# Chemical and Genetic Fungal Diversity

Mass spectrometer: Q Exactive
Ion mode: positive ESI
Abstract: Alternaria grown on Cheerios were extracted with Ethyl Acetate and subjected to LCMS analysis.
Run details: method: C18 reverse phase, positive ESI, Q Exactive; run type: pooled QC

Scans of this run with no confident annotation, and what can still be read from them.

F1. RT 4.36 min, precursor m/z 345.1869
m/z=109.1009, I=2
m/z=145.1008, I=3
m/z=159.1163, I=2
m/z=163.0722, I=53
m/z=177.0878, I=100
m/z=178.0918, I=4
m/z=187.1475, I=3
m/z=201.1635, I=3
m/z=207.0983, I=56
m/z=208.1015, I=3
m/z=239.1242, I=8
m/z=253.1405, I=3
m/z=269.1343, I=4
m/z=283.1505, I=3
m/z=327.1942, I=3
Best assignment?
Best ion formula, uncertain: C13H25N6O5+. This ion alone may not settle the call. (p = 0.84).
Peaks: m/z 163.0722 C6H7N6+ | m/z 177.0878 C7H9N6+ | m/z 239.1242 C9H15N6O2+ | m/z 269.1343 C10H17N6O3+

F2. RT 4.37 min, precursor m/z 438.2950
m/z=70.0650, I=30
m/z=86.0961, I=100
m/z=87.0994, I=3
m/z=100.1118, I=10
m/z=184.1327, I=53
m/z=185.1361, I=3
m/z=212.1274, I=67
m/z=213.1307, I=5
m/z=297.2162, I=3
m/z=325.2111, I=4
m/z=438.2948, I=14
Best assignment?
C23H40N3O5+; most likely C23H39N3O5 as [M+H]+. No structure assigned. (p = 0.82).
Peaks: m/z 70.0650 C4H8N+ | m/z 86.0961 C5H12N+ | m/z 100.1118 C6H14N+ | m/z 184.1327 C10H18NO2+ | m/z 212.1274 C11H18NO3+ | m/z 325.2111 C17H29N2O4+ | m/z 438.2948 C23H40N3O5+ precursor

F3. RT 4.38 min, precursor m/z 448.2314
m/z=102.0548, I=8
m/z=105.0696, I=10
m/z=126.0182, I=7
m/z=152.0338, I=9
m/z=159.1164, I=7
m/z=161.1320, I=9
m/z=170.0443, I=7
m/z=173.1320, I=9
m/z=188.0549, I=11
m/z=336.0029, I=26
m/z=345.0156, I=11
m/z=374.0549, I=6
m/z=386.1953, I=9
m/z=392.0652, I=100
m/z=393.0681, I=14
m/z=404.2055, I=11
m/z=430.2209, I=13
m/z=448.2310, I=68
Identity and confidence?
Best ion formula, uncertain: C24H34NO7+.

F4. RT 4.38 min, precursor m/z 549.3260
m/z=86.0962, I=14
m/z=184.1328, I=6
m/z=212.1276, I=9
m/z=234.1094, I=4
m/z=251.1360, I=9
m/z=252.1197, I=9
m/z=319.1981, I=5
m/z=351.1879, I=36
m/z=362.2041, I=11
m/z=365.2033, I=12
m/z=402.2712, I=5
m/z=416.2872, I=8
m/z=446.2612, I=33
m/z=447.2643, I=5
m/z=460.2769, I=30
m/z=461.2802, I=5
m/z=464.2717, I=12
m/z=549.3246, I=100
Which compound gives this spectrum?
Best ion formula, uncertain: C26H46N4NaO7+. (p = 0.59).
Peaks: m/z 86.0962 C5H12N+ | m/z 184.1328 C10H18NO2+ | m/z 212.1276 C11H18NO3+ | m/z 234.1094 C11H17NNaO3+ | m/z 251.1360 C11H20N2NaO3+ | m/z 252.1197 C11H19NNaO4+ | m/z 319.1981 C16H28N2NaO3+ | m/z 362.2041 C17H29N3NaO4+ | m/z 402.2712 C21H37N3NaO3+ | m/z 416.2872 C22H39N3NaO3+ | m/z 446.2612 C22H37N3NaO5+ | m/z 460.2769 C23H39N3NaO5+ | m/z 464.2717 C22H39N3NaO6+ | m/z 549.3246 C26H46N4NaO7+ precursor

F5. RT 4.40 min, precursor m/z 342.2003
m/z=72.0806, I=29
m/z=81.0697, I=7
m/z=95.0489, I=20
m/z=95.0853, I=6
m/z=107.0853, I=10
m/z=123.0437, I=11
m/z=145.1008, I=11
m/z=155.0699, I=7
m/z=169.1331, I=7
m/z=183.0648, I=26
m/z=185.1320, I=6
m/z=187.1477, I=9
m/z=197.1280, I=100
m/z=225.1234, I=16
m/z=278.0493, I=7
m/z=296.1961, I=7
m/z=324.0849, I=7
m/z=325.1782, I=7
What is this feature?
C16H28N3O5+; most likely C16H27N3O5 as [M+H]+. No structure assigned. (p = 0.79).
Peaks: m/z 72.0806 C4H10N+ | m/z 81.0697 C6H9+ | m/z 95.0489 C6H7O+ | m/z 95.0853 C7H11+ | m/z 107.0853 C8H11+ | m/z 123.0437 C7H7O2+ | m/z 145.1008 C11H13+ | m/z 155.0699 C8H11O3+ | m/z 169.1331 C9H17N2O+ | m/z 183.0648 C9H11O4+ | m/z 185.1320 C14H17+ | m/z 187.1477 C14H19+ | m/z 197.1280 C10H17N2O2+ | m/z 225.1234 C11H17N2O3+ | m/z 296.1961 C15H26N3O3+

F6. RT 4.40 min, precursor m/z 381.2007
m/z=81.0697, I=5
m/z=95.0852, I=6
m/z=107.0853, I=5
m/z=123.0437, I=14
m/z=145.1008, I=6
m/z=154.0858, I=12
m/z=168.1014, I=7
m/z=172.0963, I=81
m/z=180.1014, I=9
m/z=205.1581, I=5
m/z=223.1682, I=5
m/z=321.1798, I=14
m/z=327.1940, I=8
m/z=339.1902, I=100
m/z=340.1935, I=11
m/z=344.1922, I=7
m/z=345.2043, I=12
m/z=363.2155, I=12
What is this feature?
Best ion formula, uncertain: C19H29N2O6+. A better scan would help confirm this. (p = 0.72).
Peaks: m/z 81.0697 C6H9+ | m/z 95.0852 C7H11+ | m/z 107.0853 C8H11+ | m/z 123.0437 C7H7O2+ | m/z 145.1008 C11H13+ | m/z 154.0858 C8H12NO2+ | m/z 168.1014 C9H14NO2+ | m/z 172.0963 C8H14NO3+ | m/z 180.1014 C10H14NO2+ | m/z 205.1581 C14H21O+ | m/z 223.1682 C14H23O2+ | m/z 321.1798 C17H25N2O4+ | m/z 339.1902 C17H27N2O5+

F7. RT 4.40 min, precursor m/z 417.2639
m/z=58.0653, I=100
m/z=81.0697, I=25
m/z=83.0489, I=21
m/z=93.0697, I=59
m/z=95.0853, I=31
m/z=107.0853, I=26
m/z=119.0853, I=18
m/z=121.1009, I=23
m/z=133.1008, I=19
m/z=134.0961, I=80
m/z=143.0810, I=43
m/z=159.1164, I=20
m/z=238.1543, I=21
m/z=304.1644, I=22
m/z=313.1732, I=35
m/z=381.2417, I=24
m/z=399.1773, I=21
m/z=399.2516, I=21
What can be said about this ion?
Fragments with one fitting formula: 159.1164 C12H15+, 143.0810 C6H11N2O2+, 134.0961 C9H12N+, 133.1008 C10H13+, 121.1009 C9H13+, 119.0853 C9H11+, 107.0853 C8H11+, 95.0853 C7H11+, 93.0697 C7H9+, 83.0489 C5H7O+, 81.0697 C6H9+, 58.0653 C3H8N+. Ranked ion formulas (unconfirmed): C18H37N6O3S+ (86% of fragment height). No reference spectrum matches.

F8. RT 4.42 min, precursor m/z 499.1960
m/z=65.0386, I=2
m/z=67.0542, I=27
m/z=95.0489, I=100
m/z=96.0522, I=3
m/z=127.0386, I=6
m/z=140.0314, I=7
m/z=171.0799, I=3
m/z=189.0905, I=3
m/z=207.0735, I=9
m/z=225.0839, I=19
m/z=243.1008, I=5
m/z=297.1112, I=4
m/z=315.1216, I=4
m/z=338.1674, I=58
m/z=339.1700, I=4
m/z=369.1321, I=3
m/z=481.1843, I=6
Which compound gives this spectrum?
Best ion formula, uncertain: C27H31O9+. (p = 0.76).
Peaks: m/z 67.0542 C5H7+ | m/z 95.0489 C6H7O+ | m/z 127.0386 C6H7O3+ | m/z 243.1008 C15H15O3+ | m/z 297.1112 C18H17O4+ | m/z 315.1216 C18H19O5+ | m/z 481.1843 C27H29O8+

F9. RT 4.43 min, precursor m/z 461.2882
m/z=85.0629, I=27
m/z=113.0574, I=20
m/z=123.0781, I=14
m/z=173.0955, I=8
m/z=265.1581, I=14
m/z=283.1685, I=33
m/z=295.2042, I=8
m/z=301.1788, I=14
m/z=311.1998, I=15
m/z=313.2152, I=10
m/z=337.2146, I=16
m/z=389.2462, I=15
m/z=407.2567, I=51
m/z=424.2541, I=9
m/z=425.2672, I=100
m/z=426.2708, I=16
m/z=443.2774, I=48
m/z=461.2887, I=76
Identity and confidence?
C27H41O6+; most likely C27H40O6 as [M+H]+. No structure assigned. (p = 0.76).
Peaks: m/z 173.0955 C12H13O+ | m/z 283.1685 C19H23O2+ | m/z 295.2042 C21H27O+ | m/z 301.1788 C19H25O3+ | m/z 311.1998 C21H27O2+ | m/z 313.2152 C21H29O2+ | m/z 389.2462 C27H33O2+ | m/z 407.2567 C27H35O3+ | m/z 425.2672 C27H37O4+ | m/z 443.2774 C27H39O5+ | m/z 461.2887 C27H41O6+ precursor

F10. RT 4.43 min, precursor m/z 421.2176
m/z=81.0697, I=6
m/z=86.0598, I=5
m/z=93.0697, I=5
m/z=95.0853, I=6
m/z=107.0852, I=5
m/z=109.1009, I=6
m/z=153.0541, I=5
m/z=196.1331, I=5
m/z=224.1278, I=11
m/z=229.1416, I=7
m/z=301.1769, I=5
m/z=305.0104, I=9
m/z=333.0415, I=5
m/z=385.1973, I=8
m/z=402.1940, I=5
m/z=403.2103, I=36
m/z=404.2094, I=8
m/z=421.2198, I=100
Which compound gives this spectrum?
Best ion formula, uncertain: C21H34NaO7+. A better scan would help confirm this.

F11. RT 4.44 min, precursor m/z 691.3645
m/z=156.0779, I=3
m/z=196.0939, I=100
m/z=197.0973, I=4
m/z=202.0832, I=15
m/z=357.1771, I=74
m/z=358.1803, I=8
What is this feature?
Best ion formula, uncertain: C36H52N4NaO8+. Likely class: Carboxylic acids and derivatives. (p = 0.67).
Peaks: m/z 196.0939 C8H15NNaO3+ | m/z 202.0832 C10H13NNaO2+

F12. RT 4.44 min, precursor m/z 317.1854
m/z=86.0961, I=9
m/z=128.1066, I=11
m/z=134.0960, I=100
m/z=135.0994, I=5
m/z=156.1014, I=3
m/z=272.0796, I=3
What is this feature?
Best ion formula, uncertain: C18H25N2O3+. (p = 0.89).
Possible structures for C18H26N2O4 [M+H-H2O]+ (probability): Simplicilliumtide H, CCC(C)C(NC(C)=O)C(=O)N(C)C(Cc1ccccc1)C(=O)O, p=0.34 | CC(=O)NC(CC(C)C)C(=O)N(C)C(Cc1ccccc1)C(=O)O (in silico), p=0.06 | not listed, p=0.60
Peaks: m/z 86.0961 C5H12N+ | m/z 128.1066 C7H14NO+ | m/z 134.0960 C9H12N+

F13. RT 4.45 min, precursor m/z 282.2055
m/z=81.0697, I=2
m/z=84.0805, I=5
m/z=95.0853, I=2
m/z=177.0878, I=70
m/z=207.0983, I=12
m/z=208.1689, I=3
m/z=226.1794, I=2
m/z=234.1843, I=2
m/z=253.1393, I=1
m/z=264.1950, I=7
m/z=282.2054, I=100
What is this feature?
Best ion formula, uncertain: C16H28NO3+. This ion alone may not settle the call.

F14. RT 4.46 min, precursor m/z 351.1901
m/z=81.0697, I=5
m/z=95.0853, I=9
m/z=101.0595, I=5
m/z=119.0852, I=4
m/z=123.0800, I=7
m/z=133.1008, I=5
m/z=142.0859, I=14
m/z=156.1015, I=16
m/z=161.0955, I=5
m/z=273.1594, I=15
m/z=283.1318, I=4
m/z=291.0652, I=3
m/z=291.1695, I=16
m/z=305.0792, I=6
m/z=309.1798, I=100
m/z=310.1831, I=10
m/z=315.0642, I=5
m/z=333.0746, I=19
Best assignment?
C18H27N2O5+; most likely C18H26N2O5 as [M+H]+. No structure assigned. A better scan would help confirm this. (p = 0.76).
Possible structures for C18H26N2O5 [M+H]+ (probability): COCC(=O)Nc1ccc(C(O)C2COCC(=O)N2CC(C)C)cc1, p=0.13 | COCC(=O)Nc1ccc(C2OCC(=O)N(CC(C)C)C2CO)cc1, p=0.06 | COc1cccc(CNC(=O)CC2CCC(NC(C)=O)C(CO)O2)c1, p=0.03 | not listed, p=0.78
Peaks: m/z 81.0697 C6H9+ | m/z 95.0853 C7H11+ | m/z 101.0595 C5H9O2+ | m/z 123.0800 C8H11O+ | m/z 133.1008 C10H13+ | m/z 142.0859 C7H12NO2+ | m/z 156.1015 C8H14NO2+ | m/z 161.0955 C11H13O+ | m/z 273.1594 C16H21N2O2+ | m/z 291.1695 C16H23N2O3+ | m/z 309.1798 C16H25N2O4+

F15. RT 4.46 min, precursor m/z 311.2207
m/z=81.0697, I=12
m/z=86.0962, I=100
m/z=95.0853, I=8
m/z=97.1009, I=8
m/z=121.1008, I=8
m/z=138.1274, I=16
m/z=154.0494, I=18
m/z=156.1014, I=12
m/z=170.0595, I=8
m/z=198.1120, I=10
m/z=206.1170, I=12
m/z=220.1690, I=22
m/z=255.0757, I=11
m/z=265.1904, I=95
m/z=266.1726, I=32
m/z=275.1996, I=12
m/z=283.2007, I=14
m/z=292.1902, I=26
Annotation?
Precursor loses 2 H2O to 275.1996. Fragments with one fitting formula: 138.1274 C9H16N+, 121.1008 C9H13+, 97.1009 C7H13+, 95.0853 C7H11+, 86.0962 C5H12N+, 81.0697 C6H9+. Possible markers: 86.0962 (leucine or isoleucine immonium). No formula scored well. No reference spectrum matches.

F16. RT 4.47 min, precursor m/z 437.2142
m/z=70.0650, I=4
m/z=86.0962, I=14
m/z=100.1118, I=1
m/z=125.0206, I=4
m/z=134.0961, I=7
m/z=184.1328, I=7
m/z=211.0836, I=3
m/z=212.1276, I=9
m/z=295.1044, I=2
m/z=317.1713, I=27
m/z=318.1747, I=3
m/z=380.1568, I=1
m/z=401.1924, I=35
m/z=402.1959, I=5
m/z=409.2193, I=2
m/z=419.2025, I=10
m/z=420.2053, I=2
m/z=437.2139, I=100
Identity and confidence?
[M+Na]+ of C22H30N4O4; probably Tentoxin, CC(C)CC1NC(=O)C(C)N(C)C(=O)CNC(=O)C(=Cc2ccccc2)N(C)C1=O or a near isomer. A better scan would help confirm this. (p = 0.75).
Possible structures for C22H30N4O4 [M+Na]+ (probability): Tentoxin, CC(C)CC1NC(=O)C(C)N(C)C(=O)CNC(=O)C(=Cc2ccccc2)N(C)C1=O, p=0.75 | not listed, p=0.25
Peaks: m/z 70.0650 C4H8N+ | m/z 86.0962 C5H12N+ | m/z 100.1118 C6H14N+ | m/z 125.0206 C4H6NaO3+ | m/z 134.0961 C9H12N+ | m/z 184.1328 C10H18NO2+ | m/z 211.0836 C11H12N2NaO+ | m/z 212.1276 C11H18NO3+ | m/z 295.1044 C15H16N2NaO3+ | m/z 317.1713 C17H26NaO4+ | m/z 380.1568 C19H23N3NaO4+ | m/z 409.2193 C21H30N4NaO3+ | m/z 437.2139 C22H30N4NaO4+ precursor

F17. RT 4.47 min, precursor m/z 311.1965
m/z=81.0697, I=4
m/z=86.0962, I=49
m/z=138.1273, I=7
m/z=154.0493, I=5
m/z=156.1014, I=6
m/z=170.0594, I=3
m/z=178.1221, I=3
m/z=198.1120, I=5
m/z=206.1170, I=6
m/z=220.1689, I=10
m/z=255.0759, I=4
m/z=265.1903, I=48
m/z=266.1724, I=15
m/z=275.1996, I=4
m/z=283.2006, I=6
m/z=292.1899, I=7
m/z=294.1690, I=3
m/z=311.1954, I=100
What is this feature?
C16H27N2O4+; most likely C16H26N2O4 as [M+H]+. No structure assigned. (p = 0.81).
Peaks: m/z 81.0697 C6H9+ | m/z 86.0962 C5H12N+ | m/z 138.1273 C9H16N+ | m/z 154.0493 C7H8NO3+ | m/z 156.1014 C8H14NO2+ | m/z 170.0594 C11H8NO+ | m/z 178.1221 C11H16NO+ | m/z 198.1120 C10H16NO3+ | m/z 206.1170 C12H16NO2+ | m/z 220.1689 C14H22NO+ | m/z 265.1903 C15H25N2O2+ | m/z 283.2006 C15H27N2O3+ | m/z 294.1690 C16H24NO4+ | m/z 311.1954 C16H27N2O4+ precursor

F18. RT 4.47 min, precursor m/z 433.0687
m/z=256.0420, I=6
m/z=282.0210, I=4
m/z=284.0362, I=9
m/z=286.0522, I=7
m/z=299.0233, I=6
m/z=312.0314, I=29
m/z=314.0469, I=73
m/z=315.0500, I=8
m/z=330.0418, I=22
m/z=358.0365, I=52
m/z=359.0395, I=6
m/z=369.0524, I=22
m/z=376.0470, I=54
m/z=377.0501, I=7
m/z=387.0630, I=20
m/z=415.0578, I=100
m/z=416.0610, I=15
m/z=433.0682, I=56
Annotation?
Reads as iron adduct ion (FeC18H21N2O7+). (p = 0.57)

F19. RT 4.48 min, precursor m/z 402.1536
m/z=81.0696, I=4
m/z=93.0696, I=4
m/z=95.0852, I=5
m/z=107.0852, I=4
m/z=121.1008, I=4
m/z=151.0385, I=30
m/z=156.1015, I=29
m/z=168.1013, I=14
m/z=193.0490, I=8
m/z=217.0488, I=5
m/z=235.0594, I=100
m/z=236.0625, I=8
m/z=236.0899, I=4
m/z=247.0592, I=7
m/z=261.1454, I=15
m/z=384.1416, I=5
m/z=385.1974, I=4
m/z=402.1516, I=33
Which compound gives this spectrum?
C21H24NO7+; most likely C21H23NO7 as [M+H]+. No structure assigned. (p = 0.88).
Peaks: m/z 95.0852 C7H11+ | m/z 107.0852 C8H11+ | m/z 151.0385 C8H7O3+ | m/z 156.1015 C8H14NO2+ | m/z 168.1013 C9H14NO2+ | m/z 193.0490 C10H9O4+ | m/z 217.0488 C12H9O4+ | m/z 235.0594 C12H11O5+ | m/z 247.0592 C13H11O5+ | m/z 402.1516 C21H24NO7+ precursor

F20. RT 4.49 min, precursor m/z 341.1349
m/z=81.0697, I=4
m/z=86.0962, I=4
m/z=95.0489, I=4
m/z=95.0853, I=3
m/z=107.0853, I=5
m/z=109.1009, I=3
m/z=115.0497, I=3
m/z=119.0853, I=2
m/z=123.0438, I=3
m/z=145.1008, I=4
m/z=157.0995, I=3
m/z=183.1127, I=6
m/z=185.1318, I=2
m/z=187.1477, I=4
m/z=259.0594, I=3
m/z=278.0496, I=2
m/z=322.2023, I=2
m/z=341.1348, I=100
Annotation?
Fragments with one fitting formula: 145.1008 C11H13+, 123.0438 C7H7O2+, 119.0853 C9H11+, 115.0497 C4H7N2O2+, 109.1009 C8H13+, 107.0853 C8H11+, 95.0853 C7H11+, 95.0489 C6H7O+, 86.0962 C5H12N+, 81.0697 C6H9+. Possible markers: 86.0962 (leucine or isoleucine immonium). No formula scored well. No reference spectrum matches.

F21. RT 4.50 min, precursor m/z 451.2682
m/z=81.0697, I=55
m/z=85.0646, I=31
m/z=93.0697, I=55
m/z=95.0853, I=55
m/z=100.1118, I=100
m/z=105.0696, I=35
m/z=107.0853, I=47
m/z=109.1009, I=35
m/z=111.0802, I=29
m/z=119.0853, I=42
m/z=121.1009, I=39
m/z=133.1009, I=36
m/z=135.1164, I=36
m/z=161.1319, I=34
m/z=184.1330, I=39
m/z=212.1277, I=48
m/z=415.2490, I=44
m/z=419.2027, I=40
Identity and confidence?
Fragments with one fitting formula: 161.1319 C12H17+, 135.1164 C10H15+, 133.1009 C10H13+, 121.1009 C9H13+, 119.0853 C9H11+, 111.0802 C7H11O+, 109.1009 C8H13+, 107.0853 C8H11+, 105.0696 C8H9+, 100.1118 C6H14N+, 95.0853 C7H11+, 93.0697 C7H9+, 85.0646 C5H9O+, 81.0697 C6H9+. Ranked ion formulas (unconfirmed): C26H35N4O3+ (95% of fragment height). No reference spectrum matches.

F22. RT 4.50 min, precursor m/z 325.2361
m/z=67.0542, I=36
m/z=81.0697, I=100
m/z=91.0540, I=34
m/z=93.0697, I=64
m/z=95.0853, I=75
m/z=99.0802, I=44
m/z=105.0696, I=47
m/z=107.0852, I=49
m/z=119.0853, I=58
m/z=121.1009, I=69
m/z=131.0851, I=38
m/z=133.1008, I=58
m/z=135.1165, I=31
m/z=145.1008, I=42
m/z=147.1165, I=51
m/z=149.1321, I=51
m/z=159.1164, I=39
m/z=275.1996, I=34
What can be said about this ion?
C19H33O4+; most likely C19H32O4 as [M+H]+. No structure assigned. (p = 0.87).
Peaks: m/z 67.0542 C5H7+ | m/z 81.0697 C6H9+ | m/z 91.0540 C7H7+ | m/z 93.0697 C7H9+ | m/z 95.0853 C7H11+ | m/z 99.0802 C6H11O+ | m/z 105.0696 C8H9+ | m/z 107.0852 C8H11+ | m/z 119.0853 C9H11+ | m/z 121.1009 C9H13+ | m/z 131.0851 C10H11+ | m/z 133.1008 C10H13+ | m/z 135.1165 C10H15+ | m/z 145.1008 C11H13+ | m/z 147.1165 C11H15+ | m/z 149.1321 C11H17+ | m/z 159.1164 C12H15+ | m/z 275.1996 C18H27O2+

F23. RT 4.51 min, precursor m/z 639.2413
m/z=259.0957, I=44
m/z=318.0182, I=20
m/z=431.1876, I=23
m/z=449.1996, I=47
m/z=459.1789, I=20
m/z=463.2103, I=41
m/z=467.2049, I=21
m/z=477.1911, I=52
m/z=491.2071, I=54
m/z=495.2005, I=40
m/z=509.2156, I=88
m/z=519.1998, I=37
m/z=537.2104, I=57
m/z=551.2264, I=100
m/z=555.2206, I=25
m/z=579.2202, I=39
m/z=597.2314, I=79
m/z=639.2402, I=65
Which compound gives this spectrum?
Tentatively CC(=O)OC1(C)C(=O)C2=COC3(C=C2C(=C2C(=O)C(C)(OC(C)=O)C(=O)C4=COC5(CCCC(C)O5)CC42)C1=O)CCCC(C)O3 or a related isomer (C34H38O12, [M+H]+). (p = 0.64).
Possible structures for C34H38O12 [M+H]+ (probability): CC(=O)OC1(C)C(=O)C2=COC3(C=C2C(=C2C(=O)C(C)(OC(C)=O)C(=O)C4=COC5(CCCC(C)O5)CC42)C1=O)CCCC(C)O3, p=0.36 | Cochliodone H, CC(=O)OC1(C)C(=O)C2=COC(CCCC(C)O)=CC2=C(C2=C3CC4(CCCC(C)O4)OC=C3C(=O)C(C)(OC(C)=O)C2=O)C1=O, p=0.05 | Cochliodone E, CC(=O)OC1(C)C(=O)C2=COC(CCCC(C)O)=CC2=C(C2=C3C=C(CCCC(C)O)OC=C3C(=O)C(C)(OC(C)=O)C2=O)C1=O, p=0.03 | not listed, p=0.56
Peaks: m/z 259.0957 C15H15O4+ | m/z 459.1789 C28H27O6+ | m/z 463.2103 C28H31O6+ | m/z 467.2049 C27H31O7+ | m/z 477.1911 C28H29O7+ | m/z 491.2071 C29H31O7+ | m/z 495.2005 C28H31O8+ | m/z 509.2156 C29H33O8+ | m/z 519.1998 C30H31O8+ | m/z 537.2104 C30H33O9+ | m/z 551.2264 C31H35O9+ | m/z 555.2206 C30H35O10+ | m/z 579.2202 C32H35O10+ | m/z 597.2314 C32H37O11+ | m/z 639.2402 C34H39O12+ precursor

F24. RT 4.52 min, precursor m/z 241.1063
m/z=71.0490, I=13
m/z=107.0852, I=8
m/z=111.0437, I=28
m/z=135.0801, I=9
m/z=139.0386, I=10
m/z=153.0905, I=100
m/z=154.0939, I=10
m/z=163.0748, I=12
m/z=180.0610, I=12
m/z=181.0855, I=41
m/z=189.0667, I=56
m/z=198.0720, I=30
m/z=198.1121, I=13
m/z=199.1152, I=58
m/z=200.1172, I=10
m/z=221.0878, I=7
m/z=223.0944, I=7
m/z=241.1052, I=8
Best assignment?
C12H17O5+; most likely C12H16O5 as [M+H]+. No structure assigned. (p = 0.84).
Peaks: m/z 71.0490 C4H7O+ | m/z 107.0852 C8H11+ | m/z 111.0437 C6H7O2+ | m/z 135.0801 C9H11O+ | m/z 139.0386 C7H7O3+ | m/z 153.0905 C9H13O2+ | m/z 163.0748 C10H11O2+ | m/z 181.0855 C10H13O3+ | m/z 241.1052 C12H17O5+ precursor

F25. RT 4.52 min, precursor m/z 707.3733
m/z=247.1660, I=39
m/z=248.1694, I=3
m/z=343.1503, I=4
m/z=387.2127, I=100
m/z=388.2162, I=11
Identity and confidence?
Ranked ion formulas (unconfirmed): C39H56NaO10+ (94% of fragment height). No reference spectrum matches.
